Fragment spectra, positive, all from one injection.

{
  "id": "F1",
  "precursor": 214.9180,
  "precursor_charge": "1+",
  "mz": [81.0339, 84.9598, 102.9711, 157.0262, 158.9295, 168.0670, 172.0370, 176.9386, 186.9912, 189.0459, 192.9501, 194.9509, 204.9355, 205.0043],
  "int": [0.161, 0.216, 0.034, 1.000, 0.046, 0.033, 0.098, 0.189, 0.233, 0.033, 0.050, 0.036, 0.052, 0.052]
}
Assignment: Reads as inorganic or metal-containing ion. Eluted at 0.8 min.

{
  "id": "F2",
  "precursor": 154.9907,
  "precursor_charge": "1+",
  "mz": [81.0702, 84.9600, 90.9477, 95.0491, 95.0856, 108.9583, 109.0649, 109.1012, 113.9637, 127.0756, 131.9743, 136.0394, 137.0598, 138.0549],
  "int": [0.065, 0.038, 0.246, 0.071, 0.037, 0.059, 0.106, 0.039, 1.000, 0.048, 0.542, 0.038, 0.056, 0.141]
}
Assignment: Probably not a sample metabolite as such: iron adduct ion, FeC4H7N2O+. Eluted at 0.8 min.

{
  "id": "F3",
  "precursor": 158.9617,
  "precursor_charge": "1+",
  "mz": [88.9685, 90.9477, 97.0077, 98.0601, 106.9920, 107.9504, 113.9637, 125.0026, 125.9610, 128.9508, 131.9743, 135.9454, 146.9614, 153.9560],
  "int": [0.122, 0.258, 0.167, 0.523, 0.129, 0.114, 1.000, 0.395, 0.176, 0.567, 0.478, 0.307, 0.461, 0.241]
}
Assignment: Reads as inorganic or metal-containing ion. Eluted at 0.8 min.

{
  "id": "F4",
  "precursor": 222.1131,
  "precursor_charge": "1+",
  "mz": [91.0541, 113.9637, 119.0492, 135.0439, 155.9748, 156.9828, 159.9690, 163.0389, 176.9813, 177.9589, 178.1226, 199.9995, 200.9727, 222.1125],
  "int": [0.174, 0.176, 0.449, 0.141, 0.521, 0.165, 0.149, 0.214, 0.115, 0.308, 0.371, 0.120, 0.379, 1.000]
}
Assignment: Ion formula C12H16NO3+; adduct and structure open. Eluted at 0.8 min.

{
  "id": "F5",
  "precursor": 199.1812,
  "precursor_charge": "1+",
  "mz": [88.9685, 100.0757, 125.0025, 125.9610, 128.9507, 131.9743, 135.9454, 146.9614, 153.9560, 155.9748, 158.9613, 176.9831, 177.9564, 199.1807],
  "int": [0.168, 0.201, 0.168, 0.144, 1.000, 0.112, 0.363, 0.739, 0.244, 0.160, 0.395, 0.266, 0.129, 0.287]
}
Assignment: Best ion formula, uncertain: C11H23N2O+. This spectrum alone may not be enough to confirm it. Some main peaks are unassigned, so the spectrum may be mixed. Eluted at 0.8 min.

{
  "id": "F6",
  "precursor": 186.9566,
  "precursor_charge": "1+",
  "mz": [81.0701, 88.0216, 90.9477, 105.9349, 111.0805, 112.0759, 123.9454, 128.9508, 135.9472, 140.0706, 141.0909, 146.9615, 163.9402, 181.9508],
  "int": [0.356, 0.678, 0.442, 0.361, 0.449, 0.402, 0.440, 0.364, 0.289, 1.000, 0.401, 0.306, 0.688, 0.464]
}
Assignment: Probably not a sample metabolite as such: iron adduct ion, FeC5H4N2ONa+. Eluted at 0.8 min.

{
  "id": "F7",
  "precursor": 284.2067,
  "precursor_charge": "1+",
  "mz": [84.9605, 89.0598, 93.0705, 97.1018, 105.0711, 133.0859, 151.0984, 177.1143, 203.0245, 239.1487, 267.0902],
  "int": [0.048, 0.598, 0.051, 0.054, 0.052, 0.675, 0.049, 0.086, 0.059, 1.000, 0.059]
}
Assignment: Tentatively 3,6,9,12,15-Pentaoxaheptadecan-1-ol, CCOCCOCCOCCOCCOCCO (C12H26O6, [M+NH4]+). Class: Organooxygen compounds. Eluted at 0.8 min.
Peak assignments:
- 239.1487 C10H23O6+ loss of C2H7N
- 133.0859 C6H13O3+
- 97.1018 C7H13+
- 93.0705 C7H9+
- 89.0598 C4H9O2+
Structure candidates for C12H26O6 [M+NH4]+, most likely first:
- 0.53 3,6,9,12,15-Pentaoxaheptadecan-1-ol, CCOCCOCCOCCOCCOCCO
- 0.47 something else

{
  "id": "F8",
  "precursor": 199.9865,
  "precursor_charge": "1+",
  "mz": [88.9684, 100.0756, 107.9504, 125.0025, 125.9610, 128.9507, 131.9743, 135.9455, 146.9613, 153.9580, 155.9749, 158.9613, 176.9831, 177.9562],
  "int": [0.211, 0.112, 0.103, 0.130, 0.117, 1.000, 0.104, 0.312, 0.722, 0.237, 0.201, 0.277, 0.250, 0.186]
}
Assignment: Reads as inorganic or metal-containing ion. Eluted at 0.8 min.

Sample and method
Organism: Zea mays with Bacillus subtilis
MS platform: Q-Exactive
Preparation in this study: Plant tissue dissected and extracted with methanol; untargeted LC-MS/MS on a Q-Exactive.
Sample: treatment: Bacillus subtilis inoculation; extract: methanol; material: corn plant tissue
Project: Corn-Bacillus Interaction V
Tags: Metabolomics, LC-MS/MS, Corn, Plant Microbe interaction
